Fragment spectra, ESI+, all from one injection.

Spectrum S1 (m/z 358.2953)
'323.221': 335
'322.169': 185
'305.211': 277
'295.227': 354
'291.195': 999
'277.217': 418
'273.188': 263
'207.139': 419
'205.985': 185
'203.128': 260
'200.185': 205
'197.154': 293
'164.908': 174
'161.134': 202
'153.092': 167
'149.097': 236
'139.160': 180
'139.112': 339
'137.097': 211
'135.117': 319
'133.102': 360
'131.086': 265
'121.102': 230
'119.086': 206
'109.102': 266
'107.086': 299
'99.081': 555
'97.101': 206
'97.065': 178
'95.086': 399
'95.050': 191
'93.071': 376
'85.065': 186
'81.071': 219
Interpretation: The ion is C20H40NO4+. A better scan would help confirm this. Elutes at 346 s.
Assigned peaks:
81.071 = C6H9+
85.065 = C5H9O+
93.071 = C7H9+
95.050 = C6H7O+
95.086 = C7H11+
97.065 = C6H9O+
97.101 = C7H13+
99.081 = C6H11O+
107.086 = C8H11+
109.102 = C8H13+
119.086 = C9H11+
121.102 = C9H13+
131.086 = C10H11+
133.102 = C10H13+
135.117 = C10H15+
137.097 = C9H13O+
139.112 = C9H15O+
149.097 = C10H13O+
153.092 = C9H13O2+
161.134 = C12H17+
197.154 = C12H21O2+
203.128 = C10H19O4+
277.217 = C18H29O2+
295.227 = C18H31O3+

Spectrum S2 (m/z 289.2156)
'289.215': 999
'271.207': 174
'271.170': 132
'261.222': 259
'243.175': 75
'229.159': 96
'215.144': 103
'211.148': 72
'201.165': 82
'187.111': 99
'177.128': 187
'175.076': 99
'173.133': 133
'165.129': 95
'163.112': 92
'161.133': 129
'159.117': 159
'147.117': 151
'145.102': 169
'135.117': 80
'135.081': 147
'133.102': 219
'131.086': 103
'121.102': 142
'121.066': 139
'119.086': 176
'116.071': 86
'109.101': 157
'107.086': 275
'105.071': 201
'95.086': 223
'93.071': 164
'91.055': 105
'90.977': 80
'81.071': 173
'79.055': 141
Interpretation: Neutral losses: H2O to 271.207, CO to 261.222, C2H6O to 243.175. Fragments with one fitting formula: 173.133 C13H17+, 165.129 C11H17O+, 161.133 C12H17+, 159.117 C12H15+, 147.117 C11H15+, 145.102 C11H13+, 135.117 C10H15+, 135.081 C9H11O+, 133.102 C10H13+, 131.086 C10H11+, 121.102 C9H13+, 121.066 C8H9O+, 119.086 C9H11+, 109.101 C8H13+, 107.086 C8H11+, 105.071 C8H9+, 95.086 C7H11+, 93.071 C7H9+, 91.055 C7H7+, 81.071 C6H9+, 79.055 C6H7+. Elutes at 347 s.

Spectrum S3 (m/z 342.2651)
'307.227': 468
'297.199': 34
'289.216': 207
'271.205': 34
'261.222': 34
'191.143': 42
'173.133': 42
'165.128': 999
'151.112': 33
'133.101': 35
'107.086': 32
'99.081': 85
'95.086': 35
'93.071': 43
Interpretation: C19H36NO4+; most likely C19H32O4 as [M+NH4]+. No structure assigned. Elutes at 351 s.
Assigned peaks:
93.071 = C7H9+
99.081 = C6H11O+
165.128 = C11H17O+
173.133 = C13H17+
289.216 = C19H29O2+
307.227 = C19H31O3+

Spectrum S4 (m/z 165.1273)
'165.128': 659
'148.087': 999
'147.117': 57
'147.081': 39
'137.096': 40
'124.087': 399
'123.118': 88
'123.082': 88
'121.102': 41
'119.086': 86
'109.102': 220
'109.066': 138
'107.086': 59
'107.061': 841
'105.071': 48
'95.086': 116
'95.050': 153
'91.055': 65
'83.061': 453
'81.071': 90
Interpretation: The ion is C11H17O+. Elutes at 351 s.

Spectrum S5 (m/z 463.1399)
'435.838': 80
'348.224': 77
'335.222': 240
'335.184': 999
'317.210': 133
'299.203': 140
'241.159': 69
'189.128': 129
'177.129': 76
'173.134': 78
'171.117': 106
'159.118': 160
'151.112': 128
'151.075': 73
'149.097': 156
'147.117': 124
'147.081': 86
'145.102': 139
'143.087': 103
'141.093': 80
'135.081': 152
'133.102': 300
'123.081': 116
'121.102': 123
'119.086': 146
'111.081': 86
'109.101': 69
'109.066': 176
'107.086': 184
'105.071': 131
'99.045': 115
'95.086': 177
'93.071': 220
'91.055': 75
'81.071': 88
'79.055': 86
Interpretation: Fragments with one fitting formula: 173.134 C13H17+, 159.118 C12H15+, 151.112 C10H15O+, 149.097 C10H13O+, 147.117 C11H15+, 145.102 C11H13+, 143.087 C11H11+, 135.081 C9H11O+, 133.102 C10H13+, 123.081 C8H11O+, 121.102 C9H13+, 119.086 C9H11+, 111.081 C7H11O+, 109.101 C8H13+, 109.066 C7H9O+, 107.086 C8H11+, 105.071 C8H9+, 99.045 C5H7O2+, 95.086 C7H11+, 93.071 C7H9+, 91.055 C7H7+, 81.071 C6H9+. Formula candidates: C21H28NaO8S+ 0.27. Elutes at 352 s.

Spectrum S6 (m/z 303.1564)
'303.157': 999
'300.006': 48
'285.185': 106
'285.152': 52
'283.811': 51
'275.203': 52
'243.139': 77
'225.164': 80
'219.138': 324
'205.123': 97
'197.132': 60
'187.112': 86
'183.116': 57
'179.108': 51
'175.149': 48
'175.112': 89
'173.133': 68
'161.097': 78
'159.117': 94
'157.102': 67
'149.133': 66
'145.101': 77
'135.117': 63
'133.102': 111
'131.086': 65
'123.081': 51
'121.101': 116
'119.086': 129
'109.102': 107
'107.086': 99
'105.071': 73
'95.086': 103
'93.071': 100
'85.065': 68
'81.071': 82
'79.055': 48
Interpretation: Tentative composition C16H24NaO4+. Elutes at 353 s.
Assigned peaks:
79.055 = C6H7+
81.071 = C6H9+
85.065 = C5H9O+
93.071 = C7H9+
95.086 = C7H11+
105.071 = C8H9+
107.086 = C8H11+
109.102 = C8H13+
119.086 = C9H11+
121.101 = C9H13+
123.081 = C8H11O+
131.086 = C10H11+
133.102 = C10H13+
135.117 = C10H15+
145.101 = C11H13+
149.133 = C11H17+
157.102 = C12H13+
159.117 = C12H15+
161.097 = C11H13O+
173.133 = C13H17+
175.112 = C12H15O+
175.149 = C13H19+
179.108 = C11H15O2+
205.123 = C13H17O2+
219.138 = C14H19O2+
243.139 = C16H19O2+
303.157 = precursor

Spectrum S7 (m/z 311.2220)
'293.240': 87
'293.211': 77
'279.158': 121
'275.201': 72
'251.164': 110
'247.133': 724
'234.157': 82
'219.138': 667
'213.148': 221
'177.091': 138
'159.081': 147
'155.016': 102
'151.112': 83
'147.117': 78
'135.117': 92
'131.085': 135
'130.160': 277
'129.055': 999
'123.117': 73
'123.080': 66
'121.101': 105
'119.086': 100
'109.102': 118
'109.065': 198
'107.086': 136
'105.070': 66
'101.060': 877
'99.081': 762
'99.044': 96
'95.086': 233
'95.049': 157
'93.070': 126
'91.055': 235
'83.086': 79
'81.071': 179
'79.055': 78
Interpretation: C18H31O4+; most likely C18H30O4 as [M+H]+. No structure assigned. Elutes at 363 s.
Assigned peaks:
79.055 = C6H7+
81.071 = C6H9+
83.086 = C6H11+
91.055 = C7H7+
93.070 = C7H9+
95.049 = C6H7O+
95.086 = C7H11+
99.044 = C5H7O2+
99.081 = C6H11O+
101.060 = C5H9O2+
105.070 = C8H9+
107.086 = C8H11+
109.065 = C7H9O+
109.102 = C8H13+
119.086 = C9H11+
121.101 = C9H13+
123.080 = C8H11O+
123.117 = C9H15+
129.055 = C6H9O3+
131.085 = C10H11+
135.117 = C10H15+
147.117 = C11H15+
151.112 = C10H15O+
159.081 = C11H11O+

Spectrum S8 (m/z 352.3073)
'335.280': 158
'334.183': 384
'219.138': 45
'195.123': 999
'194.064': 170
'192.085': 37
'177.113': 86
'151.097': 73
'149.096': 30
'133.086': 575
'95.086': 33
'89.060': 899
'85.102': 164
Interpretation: C18H42NO5+; most likely C18H38O5 as [M+NH4]+. No structure assigned. A better scan would help confirm this. Elutes at 366 s.
Assigned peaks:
85.102 = C6H13+
151.097 = C6H15O4+
195.123 = C8H19O5+
335.280 = C18H39O5+
Possible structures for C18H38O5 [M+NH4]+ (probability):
2-[2-[2-(2-decoxyethoxy)ethoxy]ethoxy]ethanol, CCCCCCCCCCOCCOCCOCCOCCO 0.26
2-[2-[2-[2-(8-methylnonoxy)ethoxy]ethoxy]ethoxy]ethanol, CC(C)CCCCCCCOCCOCCOCCOCCO 0.03
none of these 0.71

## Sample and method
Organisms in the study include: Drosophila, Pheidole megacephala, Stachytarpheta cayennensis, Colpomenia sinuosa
Instrument: Q Exactive
Extract: methanol (100%)
Latitude and longitude as deposited: 21.64 N, 158.07 W
Material: seawater dissolved organic matter
Method: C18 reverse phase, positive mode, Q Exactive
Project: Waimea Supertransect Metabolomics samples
